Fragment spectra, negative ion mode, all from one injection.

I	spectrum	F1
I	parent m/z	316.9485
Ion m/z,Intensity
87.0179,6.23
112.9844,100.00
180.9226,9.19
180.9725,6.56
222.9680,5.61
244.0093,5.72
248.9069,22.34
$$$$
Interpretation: Likely inorganic or metal-containing ion. tR 158 s. CE 25.

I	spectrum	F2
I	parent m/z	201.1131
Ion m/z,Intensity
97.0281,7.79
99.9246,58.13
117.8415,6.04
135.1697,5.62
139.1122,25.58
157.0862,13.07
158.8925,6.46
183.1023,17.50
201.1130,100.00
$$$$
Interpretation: Tentative composition C10H17O4-. This spectrum alone may not be enough to confirm it. The spectrum may be mixed. tR 158 s. CE 25.

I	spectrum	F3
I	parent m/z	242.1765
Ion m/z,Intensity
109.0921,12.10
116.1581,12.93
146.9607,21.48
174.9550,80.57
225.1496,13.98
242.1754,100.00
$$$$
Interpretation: Tentative composition C13H24NO3-. This spectrum alone may not be enough to confirm it. Some main peaks are unassigned, so the spectrum may be mixed. tR 158 s. CE 25.

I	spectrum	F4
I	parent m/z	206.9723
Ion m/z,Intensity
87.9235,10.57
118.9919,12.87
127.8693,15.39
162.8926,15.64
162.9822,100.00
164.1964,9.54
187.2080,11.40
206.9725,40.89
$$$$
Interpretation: Likely inorganic or metal-containing ion. tR 158 s. CE 25.

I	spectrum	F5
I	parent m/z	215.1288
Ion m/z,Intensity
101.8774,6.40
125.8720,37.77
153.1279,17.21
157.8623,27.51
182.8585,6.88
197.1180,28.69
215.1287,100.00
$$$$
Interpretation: Likely formula C11H20O4 ([M-H]-, ion C11H19O4-). tR 159 s. CE 25.

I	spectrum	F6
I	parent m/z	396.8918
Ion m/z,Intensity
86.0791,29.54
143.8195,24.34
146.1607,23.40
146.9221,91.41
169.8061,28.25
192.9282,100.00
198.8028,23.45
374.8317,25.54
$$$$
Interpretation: Likely inorganic or metal-containing ion. tR 160 s. CE 25.

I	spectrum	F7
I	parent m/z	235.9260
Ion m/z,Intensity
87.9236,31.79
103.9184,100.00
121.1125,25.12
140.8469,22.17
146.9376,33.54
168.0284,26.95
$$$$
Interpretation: Likely inorganic or metal-containing ion. tR 160 s. CE 25.

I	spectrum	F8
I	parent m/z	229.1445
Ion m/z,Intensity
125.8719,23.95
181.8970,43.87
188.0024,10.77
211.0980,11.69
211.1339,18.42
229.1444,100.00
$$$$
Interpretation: Tentative composition C12H21O4-. tR 161 s. CE 25.

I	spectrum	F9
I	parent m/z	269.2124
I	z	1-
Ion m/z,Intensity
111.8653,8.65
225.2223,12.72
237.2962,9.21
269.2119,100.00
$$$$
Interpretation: Tentative composition C16H29O3-. tR 162 s. CE 25.

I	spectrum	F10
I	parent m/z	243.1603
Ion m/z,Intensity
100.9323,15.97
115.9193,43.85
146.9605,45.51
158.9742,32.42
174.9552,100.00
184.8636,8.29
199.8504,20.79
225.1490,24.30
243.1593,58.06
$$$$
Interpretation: Tentative composition C13H23O4-. Some main peaks are unassigned, so the spectrum may be mixed. The spectrum may be mixed. tR 162 s. CE 25.

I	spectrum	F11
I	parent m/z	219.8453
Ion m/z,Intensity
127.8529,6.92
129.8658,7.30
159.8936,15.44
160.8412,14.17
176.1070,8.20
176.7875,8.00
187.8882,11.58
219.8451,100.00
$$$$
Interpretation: Likely inorganic or metal-containing ion. tR 163 s. CE 25.

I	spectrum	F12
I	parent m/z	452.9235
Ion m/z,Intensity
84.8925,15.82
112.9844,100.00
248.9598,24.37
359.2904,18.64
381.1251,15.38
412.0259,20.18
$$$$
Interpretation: Likely inorganic or metal-containing ion. This scan alone may not settle the call. tR 163 s. CE 25.

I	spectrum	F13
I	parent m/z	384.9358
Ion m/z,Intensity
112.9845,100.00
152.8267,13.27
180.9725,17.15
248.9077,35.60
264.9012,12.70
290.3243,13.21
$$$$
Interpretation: Reads as salt cluster ion (C6O6F9Na2-). tR 164 s. CE 25.

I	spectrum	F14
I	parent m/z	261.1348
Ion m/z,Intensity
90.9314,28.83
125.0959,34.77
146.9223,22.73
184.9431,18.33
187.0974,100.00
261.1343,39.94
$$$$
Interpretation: Tentative composition C12H21O6-. tR 164 s. CE 25.

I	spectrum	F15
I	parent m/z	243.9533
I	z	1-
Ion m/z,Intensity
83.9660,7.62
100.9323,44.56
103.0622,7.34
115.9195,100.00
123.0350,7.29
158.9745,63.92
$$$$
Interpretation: Likely inorganic or metal-containing ion. tR 164 s. CE 25.

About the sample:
Sample origin: Homo sapiens
Acquired on: Thermo Q Exactive Orbitrap
Study design: Targeted lipidomics of RCC4 clear cell renal carcinoma cells comparing STBD1 knockdown with control shRNA cells. The study asks how STBD1 affects lipid composition and lipid droplet metabolism. Runs were acquired in positive and negative ion mode, with pooled QC runs.
Medium: DMEM with 10% fetal bovine serum
Material: renal cancer cells
Method: negative ion mode
Strain: RCC4
Genotype: STBD1 knockdown (shSTBD1)
Extract: methanol-chloroform lipid extraction
Study: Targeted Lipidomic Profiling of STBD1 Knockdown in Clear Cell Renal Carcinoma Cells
